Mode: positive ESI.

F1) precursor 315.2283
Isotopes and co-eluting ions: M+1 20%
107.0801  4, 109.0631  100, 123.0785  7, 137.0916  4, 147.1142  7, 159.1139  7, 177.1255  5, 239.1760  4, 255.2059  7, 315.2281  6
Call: Tentatively progesterone, CC(=O)C1CCC2C3CCC4=CC(=O)CCC4(C)C3CCC12C or a related isomer (C21H30O2, [M+H]+). This spectrum alone may not be enough to confirm it. (p = 0.51). Observed at 616 s. Collision energy 23.
Peak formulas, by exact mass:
315.2281 precursor
177.1255 C12H17O+
123.0785 C8H11O+
109.0631 C7H9O+
Candidates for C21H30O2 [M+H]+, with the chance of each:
0.38 progesterone, CC(=O)C1CCC2C3CCC4=CC(=O)CCC4(C)C3CCC12C
0.05 C=C1CCC(O)CC1=CC=C1CCCC2(C)C(C(C)=O)CCC12
0.04 CC(=O)C1CCC2C1CCC1(C)C2CCC2=CC(=O)CCC21C
0.03 CC(C)C12CCC3C(CCC4=CC(=O)CCC43C)C1CCC2=O
0.50 not listed

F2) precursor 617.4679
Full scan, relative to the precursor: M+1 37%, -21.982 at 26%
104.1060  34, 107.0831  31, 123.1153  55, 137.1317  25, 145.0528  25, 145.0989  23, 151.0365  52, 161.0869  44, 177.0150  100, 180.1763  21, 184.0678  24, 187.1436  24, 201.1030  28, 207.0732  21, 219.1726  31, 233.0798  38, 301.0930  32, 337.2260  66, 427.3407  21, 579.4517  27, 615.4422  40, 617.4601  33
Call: Small ions: 137.1317 C10H17+, 123.1153 C9H15+, 104.1060 C5H14NO+. Commonly read as 104.1060 (choline), though other structures fit. No formula scored well. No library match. Observed at 617 s. Collision energy 47.

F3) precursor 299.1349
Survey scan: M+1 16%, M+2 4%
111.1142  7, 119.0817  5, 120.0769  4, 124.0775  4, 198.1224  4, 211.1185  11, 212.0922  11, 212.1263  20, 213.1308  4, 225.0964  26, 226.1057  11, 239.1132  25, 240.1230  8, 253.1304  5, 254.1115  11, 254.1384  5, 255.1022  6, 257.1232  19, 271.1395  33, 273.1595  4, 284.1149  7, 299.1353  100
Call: Composition C17H19N2O3+; not identified further. This scan alone may not settle the call. Observed at 622 s. Collision energy 21.

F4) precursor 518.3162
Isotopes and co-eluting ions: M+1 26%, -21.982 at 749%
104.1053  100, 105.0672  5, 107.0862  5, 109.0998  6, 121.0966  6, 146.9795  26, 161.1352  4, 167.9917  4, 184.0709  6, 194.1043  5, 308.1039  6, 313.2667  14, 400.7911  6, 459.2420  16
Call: Probably LPC 16:0, C24H50NO7P, as [M+Na]+. (p = 0.88). Observed at 617 s. Collision energy 39.
Peak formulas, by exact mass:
459.2420 C21H41NaO7P+ (loss of C3H9N)
109.0998 C8H13+
104.1053 C5H14NO+

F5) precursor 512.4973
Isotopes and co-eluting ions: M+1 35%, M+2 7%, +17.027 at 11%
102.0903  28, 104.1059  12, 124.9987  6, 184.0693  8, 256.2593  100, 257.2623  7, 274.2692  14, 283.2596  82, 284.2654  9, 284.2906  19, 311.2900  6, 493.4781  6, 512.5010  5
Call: Composition C32H66NO3+; not identified further. This scan alone may not settle the call. Much of the strong signal is not assigned to this ion. Observed at 619 s. Collision energy 39.

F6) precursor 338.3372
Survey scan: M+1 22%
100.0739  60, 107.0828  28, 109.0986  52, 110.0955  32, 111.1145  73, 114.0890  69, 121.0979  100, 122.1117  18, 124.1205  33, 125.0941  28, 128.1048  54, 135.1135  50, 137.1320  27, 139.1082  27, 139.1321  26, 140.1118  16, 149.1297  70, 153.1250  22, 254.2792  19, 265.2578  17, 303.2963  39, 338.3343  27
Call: Composition C22H44NO+; not identified further. This scan alone may not settle the call. Much of the strong signal is not assigned to this ion. Observed at 616 s. Collision energy 24.6.

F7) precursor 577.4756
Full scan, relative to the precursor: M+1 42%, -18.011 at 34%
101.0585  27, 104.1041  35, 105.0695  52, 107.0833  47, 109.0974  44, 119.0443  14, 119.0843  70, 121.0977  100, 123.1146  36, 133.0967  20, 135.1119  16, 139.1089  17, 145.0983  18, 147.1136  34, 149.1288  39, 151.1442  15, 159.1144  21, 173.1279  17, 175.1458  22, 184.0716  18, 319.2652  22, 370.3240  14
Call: Small ions: 119.0843 C9H11+, 105.0695 C8H9+. No formula scored well. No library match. Observed at 617 s. Collision energy 44.

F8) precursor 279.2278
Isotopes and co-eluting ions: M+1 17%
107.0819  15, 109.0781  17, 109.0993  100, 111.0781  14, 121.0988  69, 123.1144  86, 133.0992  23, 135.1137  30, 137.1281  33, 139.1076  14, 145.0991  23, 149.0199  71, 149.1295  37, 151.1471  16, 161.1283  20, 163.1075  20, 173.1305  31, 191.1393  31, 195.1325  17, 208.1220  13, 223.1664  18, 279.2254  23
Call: Neutral losses: C4H8 to 223.1664. No formula scored well. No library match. Observed at 622 s. Collision energy 20.

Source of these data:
Organism: Homo sapiens
MS platform: Agilent 6550 QTOF
Sample metadata: method: RPLC positive mode; material: follicular fluid; sample source: Follicular fluid; fertility status: Control
Data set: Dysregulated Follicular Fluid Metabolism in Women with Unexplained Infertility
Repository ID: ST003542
